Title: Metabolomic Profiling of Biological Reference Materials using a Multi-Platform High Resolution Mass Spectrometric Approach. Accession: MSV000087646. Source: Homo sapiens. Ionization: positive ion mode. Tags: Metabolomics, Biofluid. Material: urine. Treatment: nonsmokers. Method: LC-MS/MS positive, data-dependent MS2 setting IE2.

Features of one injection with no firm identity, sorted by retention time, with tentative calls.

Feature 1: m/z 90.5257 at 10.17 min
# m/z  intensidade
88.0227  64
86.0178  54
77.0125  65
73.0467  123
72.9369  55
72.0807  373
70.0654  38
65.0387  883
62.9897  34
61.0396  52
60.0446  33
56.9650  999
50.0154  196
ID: Unknown.

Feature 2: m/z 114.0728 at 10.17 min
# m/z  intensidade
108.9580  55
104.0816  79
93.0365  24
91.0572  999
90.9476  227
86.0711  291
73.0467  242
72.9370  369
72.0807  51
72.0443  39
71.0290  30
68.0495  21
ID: No annotation.

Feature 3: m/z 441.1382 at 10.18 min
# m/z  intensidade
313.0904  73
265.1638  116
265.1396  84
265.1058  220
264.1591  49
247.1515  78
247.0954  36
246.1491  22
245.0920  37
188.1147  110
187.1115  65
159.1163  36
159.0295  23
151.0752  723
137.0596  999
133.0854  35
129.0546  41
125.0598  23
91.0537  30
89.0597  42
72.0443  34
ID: Neutral losses: C6H8O6 to 265.1058. By mass alone: 137.0596 C8H9O2+.

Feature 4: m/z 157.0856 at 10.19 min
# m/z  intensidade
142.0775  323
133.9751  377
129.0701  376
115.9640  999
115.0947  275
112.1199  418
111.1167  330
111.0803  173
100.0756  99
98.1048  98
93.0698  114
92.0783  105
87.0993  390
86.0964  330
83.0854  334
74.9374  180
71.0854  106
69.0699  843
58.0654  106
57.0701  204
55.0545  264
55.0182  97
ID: Neutral losses: CH2O2 to 111.0803, CH2O2 + H2O to 93.0698, C2H2O3 to 83.0854, C3H2O3 to 71.0854. By mass alone: 111.0803 C7H11O+, 100.0756 C5H10NO+, 93.0698 C7H9+, 83.0854 C6H11+, 71.0854 C5H11+, 69.0699 C5H9+, 57.0701 C4H9+, 55.0545 C4H7+, 55.0182 C3H3O+.

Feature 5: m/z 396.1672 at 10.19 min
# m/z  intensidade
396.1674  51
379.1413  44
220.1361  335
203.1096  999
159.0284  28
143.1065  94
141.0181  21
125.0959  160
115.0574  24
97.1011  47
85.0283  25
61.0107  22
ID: Ion formula probably C16H30NO8S+.
Peak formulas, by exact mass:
97.1011 C7H13+
125.0959 C8H13O+
143.1065 C8H15O2+
203.1096 C10H19O2S+
220.1361 C10H22NO2S+
379.1413 C16H27O8S+ (NH3 lost)
396.1674 precursor

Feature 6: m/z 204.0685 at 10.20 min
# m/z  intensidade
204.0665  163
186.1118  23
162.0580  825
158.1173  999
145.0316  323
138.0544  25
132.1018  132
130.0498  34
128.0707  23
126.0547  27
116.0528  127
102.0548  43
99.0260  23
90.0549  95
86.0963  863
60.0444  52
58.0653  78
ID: C8H14NO3S+; most likely C8H13NO3S as [M+H]+. No structure assigned.
Peak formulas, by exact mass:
58.0653 C3H8N+
60.0444 C2H6NO+
86.0963 C5H12N+
90.0549 C3H8NO2+
102.0548 C4H8NO2+
116.0528 C5H10NS+ (C3H4O3 lost)
132.1018 C6H14NO2+ (C2OS lost)
145.0316 C6H9O2S+ (C2H5NO lost)
162.0580 C6H12NO2S+ (C2H2O lost)
204.0665 precursor

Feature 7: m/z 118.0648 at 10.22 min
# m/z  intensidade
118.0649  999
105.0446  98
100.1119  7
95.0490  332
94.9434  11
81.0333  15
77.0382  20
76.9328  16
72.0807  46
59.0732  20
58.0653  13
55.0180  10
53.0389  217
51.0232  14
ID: Composition C8H8N+; not identified further.

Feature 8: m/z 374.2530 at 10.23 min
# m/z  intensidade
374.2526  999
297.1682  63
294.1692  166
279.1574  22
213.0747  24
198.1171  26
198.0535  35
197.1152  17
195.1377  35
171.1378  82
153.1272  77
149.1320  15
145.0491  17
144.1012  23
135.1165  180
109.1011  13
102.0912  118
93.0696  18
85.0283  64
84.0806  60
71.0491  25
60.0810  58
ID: C19H36NO6+; most likely C19H35NO6 as [M+H]+. No structure assigned.
Peak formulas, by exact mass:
60.0810 C3H10N+
71.0491 C4H7O+
84.0806 C5H10N+
85.0283 C4H5O2+
93.0696 C7H9+
102.0912 C5H12NO+
109.1011 C8H13+
135.1165 C10H15+
144.1012 C7H14NO2+
145.0491 C6H9O4+
149.1320 C11H17+
153.1272 C10H17O+
171.1378 C10H19O2+
195.1377 C12H19O2+
294.1692 C16H24NO4+ (C3H12O2 lost)
297.1682 C16H25O5+ (C3H11NO lost)
374.2526 precursor
